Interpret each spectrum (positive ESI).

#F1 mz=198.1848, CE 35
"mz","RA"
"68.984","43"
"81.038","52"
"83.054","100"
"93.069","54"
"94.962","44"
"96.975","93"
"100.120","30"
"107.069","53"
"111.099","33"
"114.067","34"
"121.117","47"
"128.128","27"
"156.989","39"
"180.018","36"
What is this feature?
Tentative composition C12H24NO+. Much of the strong signal is not assigned to this ion. Elutes at 44.7 min.

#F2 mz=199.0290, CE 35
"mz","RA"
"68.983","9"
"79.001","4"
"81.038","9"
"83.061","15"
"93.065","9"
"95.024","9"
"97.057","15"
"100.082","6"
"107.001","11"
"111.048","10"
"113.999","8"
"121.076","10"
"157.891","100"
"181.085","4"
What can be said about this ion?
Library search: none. Formula: undetermined. Small ions: 95.024 C4H3N2O+. Elutes at 45.0 min.

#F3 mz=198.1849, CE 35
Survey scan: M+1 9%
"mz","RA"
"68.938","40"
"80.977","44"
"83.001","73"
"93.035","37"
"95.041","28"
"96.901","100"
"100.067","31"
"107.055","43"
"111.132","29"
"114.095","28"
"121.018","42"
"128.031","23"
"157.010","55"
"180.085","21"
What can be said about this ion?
Tentative composition C12H24NO+. Much of the strong signal is not assigned to this ion. Elutes at 45.1 min.

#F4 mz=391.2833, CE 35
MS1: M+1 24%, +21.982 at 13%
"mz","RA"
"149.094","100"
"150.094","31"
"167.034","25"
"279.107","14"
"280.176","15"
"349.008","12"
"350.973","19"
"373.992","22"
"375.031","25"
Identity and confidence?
Tentative composition C24H39O4+. Much of the strong signal is not assigned to this ion. Elutes at 45.1 min.

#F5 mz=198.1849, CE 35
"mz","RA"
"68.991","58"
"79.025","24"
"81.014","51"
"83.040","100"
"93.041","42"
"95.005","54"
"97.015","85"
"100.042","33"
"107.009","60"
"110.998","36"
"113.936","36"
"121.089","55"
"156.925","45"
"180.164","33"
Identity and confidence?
Tentative composition C12H24NO+. Much of the strong signal is not assigned to this ion. Elutes at 45.2 min.

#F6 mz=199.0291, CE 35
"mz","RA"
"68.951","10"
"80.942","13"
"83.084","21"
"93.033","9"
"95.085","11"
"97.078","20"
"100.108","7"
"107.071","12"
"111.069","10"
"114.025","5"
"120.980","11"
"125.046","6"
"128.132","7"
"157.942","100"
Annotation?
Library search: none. Formula: undetermined. Small ions: 107.071 C4H11O3+. Elutes at 45.3 min.

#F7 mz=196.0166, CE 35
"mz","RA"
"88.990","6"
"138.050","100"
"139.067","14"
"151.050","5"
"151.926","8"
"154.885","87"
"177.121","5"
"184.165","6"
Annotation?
Reads as inorganic or metal-containing ion. A better scan would help confirm this. Elutes at 45.3 min.

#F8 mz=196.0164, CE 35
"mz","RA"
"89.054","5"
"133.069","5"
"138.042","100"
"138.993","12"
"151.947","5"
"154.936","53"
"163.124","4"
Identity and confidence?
Reads as inorganic or metal-containing ion. A better scan would help confirm this. Elutes at 45.4 min.

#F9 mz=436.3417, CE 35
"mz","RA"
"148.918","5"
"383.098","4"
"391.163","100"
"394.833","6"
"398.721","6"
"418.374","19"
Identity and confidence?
Tentative composition C26H46NO4+. Much of the strong signal is not assigned to this ion. Elutes at 45.5 min.

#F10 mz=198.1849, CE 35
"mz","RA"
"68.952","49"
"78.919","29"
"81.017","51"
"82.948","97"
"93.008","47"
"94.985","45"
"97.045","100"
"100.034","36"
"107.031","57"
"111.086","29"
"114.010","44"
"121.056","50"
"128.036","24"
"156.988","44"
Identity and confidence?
Tentative composition C12H24NO+. Much of the strong signal is not assigned to this ion. Elutes at 45.6 min.

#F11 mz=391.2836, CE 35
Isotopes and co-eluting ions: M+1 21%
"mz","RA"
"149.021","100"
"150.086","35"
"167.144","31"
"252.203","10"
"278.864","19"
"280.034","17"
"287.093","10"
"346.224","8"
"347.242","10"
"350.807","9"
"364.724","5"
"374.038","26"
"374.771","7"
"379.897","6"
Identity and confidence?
Tentative composition C24H39O4+. Much of the strong signal is not assigned to this ion. Elutes at 45.6 min.

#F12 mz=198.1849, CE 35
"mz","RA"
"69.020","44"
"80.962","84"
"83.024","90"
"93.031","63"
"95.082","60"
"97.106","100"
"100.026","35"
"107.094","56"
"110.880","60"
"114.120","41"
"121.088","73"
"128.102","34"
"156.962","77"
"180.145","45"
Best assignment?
Tentative composition C12H24NO+. Much of the strong signal is not assigned to this ion. The spectrum may be mixed. Elutes at 45.6 min.

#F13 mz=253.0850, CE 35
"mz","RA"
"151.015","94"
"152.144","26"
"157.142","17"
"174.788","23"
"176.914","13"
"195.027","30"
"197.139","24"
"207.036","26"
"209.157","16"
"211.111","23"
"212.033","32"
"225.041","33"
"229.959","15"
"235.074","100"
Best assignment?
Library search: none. Formula: undetermined. Mass differences fit H2O to 235.074. Elutes at 45.8 min.

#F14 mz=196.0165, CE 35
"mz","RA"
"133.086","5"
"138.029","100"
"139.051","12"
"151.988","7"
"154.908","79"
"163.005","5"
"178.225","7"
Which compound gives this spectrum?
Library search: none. Formula: undetermined. Small ions: 138.029 C5H4N3O2+. Elutes at 45.8 min.

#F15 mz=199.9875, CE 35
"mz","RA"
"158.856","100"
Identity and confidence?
Reads as inorganic or metal-containing ion. The spectrum may be mixed. Elutes at 45.9 min.

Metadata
Acquired on: LTQ-FT (Thermo Fisher Scientific)
Sample: a blank or control run
Title: LC-MS analysis of parsley
Accession: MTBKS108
